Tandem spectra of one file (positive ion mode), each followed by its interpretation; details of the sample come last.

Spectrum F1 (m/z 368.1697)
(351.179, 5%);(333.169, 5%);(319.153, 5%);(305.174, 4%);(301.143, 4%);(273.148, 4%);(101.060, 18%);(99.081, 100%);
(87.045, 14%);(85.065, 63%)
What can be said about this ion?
Low-mass fragments fit 101.060 C5H9O2+, 99.081 C6H11O+, 87.045 C4H7O2+, 85.065 C5H9O+. Formula: undetermined. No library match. RT = 509 s

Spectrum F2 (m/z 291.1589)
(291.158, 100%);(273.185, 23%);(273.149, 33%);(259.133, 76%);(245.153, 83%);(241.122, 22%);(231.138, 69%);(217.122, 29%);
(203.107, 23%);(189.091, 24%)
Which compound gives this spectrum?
Neutral losses: H2O to 273.149, CH4O to 259.133, CH2O2 to 245.153, C2H4O2 to 231.138. Formula: undetermined. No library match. RT = 519 s

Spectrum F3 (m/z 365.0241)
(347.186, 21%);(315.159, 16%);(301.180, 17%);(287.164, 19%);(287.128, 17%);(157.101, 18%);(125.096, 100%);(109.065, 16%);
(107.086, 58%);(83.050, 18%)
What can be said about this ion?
Low-mass fragments fit 157.101 C12H13+, 125.096 C8H13O+, 109.065 C7H9O+, 107.086 C8H11+, 83.050 C5H7O+. Formula: undetermined. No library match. RT = 502 s

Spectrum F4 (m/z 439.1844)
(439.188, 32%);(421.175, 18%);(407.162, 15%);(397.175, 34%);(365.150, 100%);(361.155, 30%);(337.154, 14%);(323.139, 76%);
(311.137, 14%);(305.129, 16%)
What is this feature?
C24H27N2O6+; most likely C24H26N2O6 as [M+H]+. No structure assigned. RT = 506 s.
Peak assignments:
- m/z 305.129 C19H17N2O2+
- m/z 311.137 C15H21NO6+•
- m/z 361.155 C22H21N2O3+
- m/z 365.150 C21H21N2O4+
- m/z 407.162 C23H23N2O5+
- m/z 439.188 C24H27N2O6+ precursor

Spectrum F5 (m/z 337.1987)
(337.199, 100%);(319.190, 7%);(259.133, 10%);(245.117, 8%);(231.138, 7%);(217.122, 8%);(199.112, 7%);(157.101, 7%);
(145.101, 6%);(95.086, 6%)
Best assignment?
C17H30NaO5+; most likely C17H30O5 as [M+Na]+. No structure assigned. Likely class: Fatty Acyls. Another ion of the same compound would help confirm this. RT = 516 s.
Peak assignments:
- m/z 95.086 C7H11+
- m/z 145.101 C11H13+
- m/z 157.101 C12H13+
- m/z 199.112 C14H15O+
- m/z 217.122 C14H17O2+
- m/z 231.138 C15H19O2+
- m/z 337.199 C17H30NaO5+ precursor

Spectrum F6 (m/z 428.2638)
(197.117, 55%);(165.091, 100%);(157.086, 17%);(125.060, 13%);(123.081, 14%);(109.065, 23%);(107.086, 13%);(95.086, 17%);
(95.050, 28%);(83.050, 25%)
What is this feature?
C22H38NO7+; most likely C22H37NO7 as [M+H]+. No structure assigned. RT = 508 s.
Peak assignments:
- m/z 83.050 C5H7O+
- m/z 95.050 C6H7O+
- m/z 95.086 C7H11+
- m/z 107.086 C8H11+
- m/z 109.065 C7H9O+
- m/z 123.081 C8H11O+
- m/z 125.060 C7H9O2+
- m/z 157.086 C8H13O3+
- m/z 165.091 C10H13O2+
- m/z 197.117 C11H17O3+

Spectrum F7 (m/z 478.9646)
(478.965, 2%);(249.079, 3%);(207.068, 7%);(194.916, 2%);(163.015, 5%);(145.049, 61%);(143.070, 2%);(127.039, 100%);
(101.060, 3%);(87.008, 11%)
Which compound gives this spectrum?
Low-mass fragments fit 127.039 C6H7O3+, 87.008 C3H3O3+. Formula: undetermined. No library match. RT = 505 s

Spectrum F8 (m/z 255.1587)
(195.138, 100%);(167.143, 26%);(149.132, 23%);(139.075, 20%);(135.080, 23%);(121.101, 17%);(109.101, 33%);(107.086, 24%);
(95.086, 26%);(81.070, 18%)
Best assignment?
C14H23O4+; most likely C14H22O4 as [M+H]+. No structure assigned. RT = 505 s.
Peak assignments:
- m/z 81.070 C6H9+
- m/z 95.086 C7H11+
- m/z 107.086 C8H11+
- m/z 109.101 C8H13+
- m/z 121.101 C9H13+
- m/z 135.080 C9H11O+
- m/z 139.075 C8H11O2+
- m/z 149.132 C11H17+
- m/z 167.143 C11H19O+
- m/z 195.138 C12H19O2+

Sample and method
Source given for the study: environmental samples
MS platform: Q Exactive
Sample: setting: coastal seawater pier; treatment: xenobiotic mix spike; storage ph: 2; time: 20 h; dose: 0 ng; material: seawater extracted on PPL resin
Dataset: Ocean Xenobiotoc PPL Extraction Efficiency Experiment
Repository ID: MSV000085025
